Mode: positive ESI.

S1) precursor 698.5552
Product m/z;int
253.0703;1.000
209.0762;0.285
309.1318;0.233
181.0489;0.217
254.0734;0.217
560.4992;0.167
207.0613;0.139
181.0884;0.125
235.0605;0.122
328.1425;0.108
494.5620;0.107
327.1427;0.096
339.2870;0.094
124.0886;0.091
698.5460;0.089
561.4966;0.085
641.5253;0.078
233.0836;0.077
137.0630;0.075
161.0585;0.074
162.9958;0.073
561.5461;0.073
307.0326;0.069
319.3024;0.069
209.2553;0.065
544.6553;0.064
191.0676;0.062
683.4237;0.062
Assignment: Best ion formula, uncertain: C40H76NO8+. Confidence 0.69. Observed at 672 s.
Fragment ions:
161.0585 C10H9O2+
181.0489 C9H9O4+
181.0884 C13H11N+•
235.0605 C12H11O5+
253.0703 C12H13O6+
309.1318 C16H21O6+
327.1427 C16H23O7+
339.2870 C21H39O3+
494.5620 C34H72N+
698.5460 C40H76NO8+ precursor

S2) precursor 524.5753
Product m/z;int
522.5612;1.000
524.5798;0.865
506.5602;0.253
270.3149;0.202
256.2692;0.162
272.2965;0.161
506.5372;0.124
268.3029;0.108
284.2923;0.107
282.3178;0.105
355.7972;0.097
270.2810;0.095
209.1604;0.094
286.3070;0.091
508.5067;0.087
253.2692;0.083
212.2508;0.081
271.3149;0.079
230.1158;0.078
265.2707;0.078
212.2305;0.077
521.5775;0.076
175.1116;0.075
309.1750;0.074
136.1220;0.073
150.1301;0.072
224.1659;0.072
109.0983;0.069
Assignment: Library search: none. Ranked ion formulas (unconfirmed): C35H74NO+, score 0.17. Observed at 673 s.

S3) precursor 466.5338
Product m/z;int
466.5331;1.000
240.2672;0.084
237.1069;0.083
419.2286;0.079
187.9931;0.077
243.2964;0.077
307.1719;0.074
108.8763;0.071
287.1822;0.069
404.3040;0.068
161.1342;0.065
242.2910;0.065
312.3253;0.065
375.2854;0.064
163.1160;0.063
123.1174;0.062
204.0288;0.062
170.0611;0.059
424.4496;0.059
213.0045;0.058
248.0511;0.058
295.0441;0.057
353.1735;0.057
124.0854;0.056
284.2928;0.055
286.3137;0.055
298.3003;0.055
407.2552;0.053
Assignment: Best ion formula, uncertain: C32H68N+. A better scan would help confirm this. Observed at 673 s.

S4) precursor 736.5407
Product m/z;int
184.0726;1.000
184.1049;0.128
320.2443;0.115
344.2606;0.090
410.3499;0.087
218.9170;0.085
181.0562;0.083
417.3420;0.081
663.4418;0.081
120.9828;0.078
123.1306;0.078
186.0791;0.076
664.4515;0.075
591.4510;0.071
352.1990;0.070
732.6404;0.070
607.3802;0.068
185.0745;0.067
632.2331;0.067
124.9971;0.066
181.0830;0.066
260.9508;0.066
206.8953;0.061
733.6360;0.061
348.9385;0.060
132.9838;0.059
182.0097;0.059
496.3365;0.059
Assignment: A weak lead: PS O-33:0, C39H78NO9P, [M+H]+. A better scan would help confirm this. Confidence 0.55. Observed at 680 s.
Fragment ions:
184.0726 C5H15NO4P+
320.2443 C16H34NO5+
496.3365 C24H51NO7P+
591.4510 C36H64O4P+
664.4515 C34H67NO9P+ (loss of C5H12)

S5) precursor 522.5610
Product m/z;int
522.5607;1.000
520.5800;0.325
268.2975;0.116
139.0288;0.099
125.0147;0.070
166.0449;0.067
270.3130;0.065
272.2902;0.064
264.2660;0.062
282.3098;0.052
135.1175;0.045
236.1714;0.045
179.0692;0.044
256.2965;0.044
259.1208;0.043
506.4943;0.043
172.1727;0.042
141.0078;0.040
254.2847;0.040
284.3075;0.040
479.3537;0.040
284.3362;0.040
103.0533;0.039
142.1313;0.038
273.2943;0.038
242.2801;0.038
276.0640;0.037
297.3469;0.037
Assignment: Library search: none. No formula scored well. By mass alone: 135.1175 C10H15+, 103.0533 C8H7+. Observed at 682 s.

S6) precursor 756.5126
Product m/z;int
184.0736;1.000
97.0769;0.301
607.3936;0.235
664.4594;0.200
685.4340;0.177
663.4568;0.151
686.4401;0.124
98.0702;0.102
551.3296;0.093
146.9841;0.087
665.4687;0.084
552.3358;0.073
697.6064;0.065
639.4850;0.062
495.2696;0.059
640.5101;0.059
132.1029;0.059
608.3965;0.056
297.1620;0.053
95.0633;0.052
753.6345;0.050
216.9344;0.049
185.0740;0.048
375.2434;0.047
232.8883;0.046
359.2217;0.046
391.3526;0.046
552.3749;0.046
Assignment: Probably PS O-35:4, C41H74NO9P, as [M+H]+. Confidence 0.75. Observed at 682 s.
Fragment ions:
146.9841 C4H4O4P+
184.0736 C5H15NO4P+
359.2217 C22H31O4+
495.2696 C23H44O9P+
551.3296 C27H52O9P+
607.3936 C31H60O9P+
663.4568 C35H68O9P+ (loss of C6H7N)
665.4687 C35H70O9P+ (loss of C6H5N)
686.4401 C36H65NO9P+ (loss of C5H10)

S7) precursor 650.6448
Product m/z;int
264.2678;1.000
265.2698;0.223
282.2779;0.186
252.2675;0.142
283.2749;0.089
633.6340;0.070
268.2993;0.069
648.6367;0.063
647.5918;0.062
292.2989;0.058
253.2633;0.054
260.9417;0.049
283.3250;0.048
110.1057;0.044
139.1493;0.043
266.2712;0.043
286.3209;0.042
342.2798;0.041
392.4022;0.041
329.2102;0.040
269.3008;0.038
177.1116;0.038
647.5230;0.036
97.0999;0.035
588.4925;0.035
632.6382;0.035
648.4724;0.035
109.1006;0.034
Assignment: A weak lead: Cer 42:1;O2, C42H83NO3, [M+H]+. Confidence 0.58. Observed at 684 s.
Fragment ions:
252.2675 C17H34N+
264.2678 C18H34N+
268.2993 C18H38N+
282.2779 C18H36NO+
292.2989 C20H38N+

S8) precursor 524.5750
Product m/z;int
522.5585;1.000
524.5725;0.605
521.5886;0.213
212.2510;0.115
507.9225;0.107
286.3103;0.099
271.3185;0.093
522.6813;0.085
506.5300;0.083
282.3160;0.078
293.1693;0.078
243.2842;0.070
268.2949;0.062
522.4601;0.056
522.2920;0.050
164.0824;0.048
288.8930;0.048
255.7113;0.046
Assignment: Best ion formula, uncertain: C35H74NO+. Observed at 702 s.

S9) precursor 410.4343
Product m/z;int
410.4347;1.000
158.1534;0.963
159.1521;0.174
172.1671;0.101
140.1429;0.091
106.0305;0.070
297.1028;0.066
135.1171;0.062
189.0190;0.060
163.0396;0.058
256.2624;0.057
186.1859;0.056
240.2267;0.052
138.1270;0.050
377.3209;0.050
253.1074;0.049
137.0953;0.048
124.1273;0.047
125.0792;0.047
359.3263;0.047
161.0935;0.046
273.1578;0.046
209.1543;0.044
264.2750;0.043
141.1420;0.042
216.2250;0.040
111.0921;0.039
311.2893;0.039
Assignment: Best ion formula, uncertain: C27H56NO+. A better scan would help confirm this. Confidence 0.85. Observed at 707 s.
Fragment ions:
135.1171 C10H15+
138.1270 C9H16N+
140.1429 C9H18N+
158.1534 C9H20NO+
256.2624 C16H34NO+
410.4347 C27H56NO+ precursor

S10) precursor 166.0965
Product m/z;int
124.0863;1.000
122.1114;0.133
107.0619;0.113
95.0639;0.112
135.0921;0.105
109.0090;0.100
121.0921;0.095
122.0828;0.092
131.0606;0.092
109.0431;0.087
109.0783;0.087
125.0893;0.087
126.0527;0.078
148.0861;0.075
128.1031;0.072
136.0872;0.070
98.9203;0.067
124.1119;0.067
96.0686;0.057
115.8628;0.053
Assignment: Likely formula C8H11N3O ([M+H]+, ion C8H12N3O+). Confidence 0.76. Observed at 708 s.
Fragment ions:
124.0863 C6H10N3+ (loss of C2H2O)
131.0606 C8H7N2+ (loss of H2O + NH3)
136.0872 C7H10N3+ (loss of CH2O)
148.0861 C8H10N3+ (loss of H2O)
Candidates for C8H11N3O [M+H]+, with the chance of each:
CC(=O)Nc1cc(C)cc(N)n1 (in silico): 9%
CC(=O)Nc1nc(N)ccc1C (in silico): 4%
CC(=O)Nc1ccc(C)c(N)n1 (in silico): 3%
something else: 84%

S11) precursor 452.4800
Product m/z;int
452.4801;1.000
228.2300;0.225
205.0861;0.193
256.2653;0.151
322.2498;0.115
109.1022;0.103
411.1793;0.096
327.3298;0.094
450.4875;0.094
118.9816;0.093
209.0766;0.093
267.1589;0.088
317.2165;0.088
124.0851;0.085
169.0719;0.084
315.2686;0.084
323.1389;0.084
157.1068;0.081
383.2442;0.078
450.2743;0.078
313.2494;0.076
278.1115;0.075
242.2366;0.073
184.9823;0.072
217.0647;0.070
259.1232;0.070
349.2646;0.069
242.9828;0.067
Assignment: Best ion formula, uncertain: C30H62NO+. Observed at 723 s.

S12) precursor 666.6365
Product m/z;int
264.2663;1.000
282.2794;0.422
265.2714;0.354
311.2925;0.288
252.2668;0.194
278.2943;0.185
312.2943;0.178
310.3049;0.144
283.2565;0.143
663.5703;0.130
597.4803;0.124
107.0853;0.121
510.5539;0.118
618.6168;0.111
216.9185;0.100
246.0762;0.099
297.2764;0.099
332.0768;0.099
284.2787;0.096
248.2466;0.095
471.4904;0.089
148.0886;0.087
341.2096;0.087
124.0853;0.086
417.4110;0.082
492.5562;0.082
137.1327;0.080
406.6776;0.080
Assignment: Probably Cer 42:1;O3, C42H83NO4, as [M+H]+. Confidence 0.75. Observed at 730 s.
Fragment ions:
107.0853 C8H11+
137.1327 C10H17+
252.2668 C17H34N+
264.2663 C18H34N+
282.2794 C18H36NO+
297.2764 C19H37O2+
311.2925 C20H39O2+
618.6168 C41H80NO2+ (loss of CH4O2)

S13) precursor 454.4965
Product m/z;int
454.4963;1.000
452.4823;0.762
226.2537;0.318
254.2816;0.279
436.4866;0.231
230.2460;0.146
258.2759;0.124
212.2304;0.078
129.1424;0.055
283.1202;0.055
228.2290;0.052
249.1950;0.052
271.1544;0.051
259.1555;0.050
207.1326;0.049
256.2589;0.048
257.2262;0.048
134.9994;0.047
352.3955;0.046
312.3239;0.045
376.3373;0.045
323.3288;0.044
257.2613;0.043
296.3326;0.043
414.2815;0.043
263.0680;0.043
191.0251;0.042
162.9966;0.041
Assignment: Best ion formula, uncertain: C30H64NO+. Confidence 0.84. Observed at 743 s.
Fragment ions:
226.2537 C15H32N+
230.2460 C14H32NO+
254.2816 C17H36N+
312.3239 C20H42NO+
436.4866 C30H62N+ (loss of H2O)
454.4963 C30H64NO+ precursor
Candidates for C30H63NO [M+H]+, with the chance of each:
N-hexadecyl-N-tetradecylhydroxylamine, CCCCCCCCCCCCCCCCN(O)CCCCCCCCCCCCCC: 4%
N-tetradecylhexadecan-1-amine oxide, CCCCCCCCCCCCCCCC[NH+]([O-])CCCCCCCCCCCCCC: 4%
N,N-di(pentadecyl)hydroxylamine, CCCCCCCCCCCCCCCN(O)CCCCCCCCCCCCCCC: 3%
something else: 89%

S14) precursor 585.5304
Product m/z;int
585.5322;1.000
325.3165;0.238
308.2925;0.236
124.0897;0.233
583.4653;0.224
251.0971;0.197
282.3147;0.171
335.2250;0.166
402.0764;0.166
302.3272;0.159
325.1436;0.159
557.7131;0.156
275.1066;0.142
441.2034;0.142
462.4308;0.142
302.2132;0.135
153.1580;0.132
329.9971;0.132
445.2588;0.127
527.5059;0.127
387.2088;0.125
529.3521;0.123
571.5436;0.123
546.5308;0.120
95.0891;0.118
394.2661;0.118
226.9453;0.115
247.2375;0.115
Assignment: Best ion formula, uncertain: C38H69N2O2+. A better scan would help confirm this. Much of the strong signal is not assigned to this ion. Observed at 743 s.

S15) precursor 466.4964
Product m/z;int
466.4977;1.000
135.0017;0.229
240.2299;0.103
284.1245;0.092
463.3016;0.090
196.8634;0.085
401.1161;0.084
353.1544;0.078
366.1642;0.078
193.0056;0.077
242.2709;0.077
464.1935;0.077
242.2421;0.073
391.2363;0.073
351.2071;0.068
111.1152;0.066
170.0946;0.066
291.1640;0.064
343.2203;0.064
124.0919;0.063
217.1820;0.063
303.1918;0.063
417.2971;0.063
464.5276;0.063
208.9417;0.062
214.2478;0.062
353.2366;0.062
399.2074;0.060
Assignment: Best ion formula, uncertain: C31H64NO+. A better scan would help confirm this. Observed at 765 s.

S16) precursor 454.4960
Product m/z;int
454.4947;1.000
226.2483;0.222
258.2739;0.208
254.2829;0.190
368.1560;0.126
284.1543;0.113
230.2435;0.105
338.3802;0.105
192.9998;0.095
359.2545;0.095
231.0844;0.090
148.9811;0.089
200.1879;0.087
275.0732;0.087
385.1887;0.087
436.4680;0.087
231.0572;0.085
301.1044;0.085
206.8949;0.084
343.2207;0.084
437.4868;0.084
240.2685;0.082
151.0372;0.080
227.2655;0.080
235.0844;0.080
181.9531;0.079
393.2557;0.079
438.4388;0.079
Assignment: Best ion formula, uncertain: C30H64NO+. Observed at 779 s.

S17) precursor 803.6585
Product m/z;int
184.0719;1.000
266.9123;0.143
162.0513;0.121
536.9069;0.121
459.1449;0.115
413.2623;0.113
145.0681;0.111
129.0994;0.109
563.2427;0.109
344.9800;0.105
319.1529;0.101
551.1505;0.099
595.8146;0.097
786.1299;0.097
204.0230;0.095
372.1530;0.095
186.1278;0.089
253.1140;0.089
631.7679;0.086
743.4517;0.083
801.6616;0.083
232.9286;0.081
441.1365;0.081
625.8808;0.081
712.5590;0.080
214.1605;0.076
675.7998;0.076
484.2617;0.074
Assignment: Best ion formula, uncertain: C45H92N2O7P+. Observed at 809 s.

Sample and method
Sample origin: Homo sapiens
Instrument: maXis
Sample: treatment: uncultured sputum; clinical group: cystic fibrosis; material: cystic fibrosis sputum
Title: WinCF pH Experiment Dec 2015
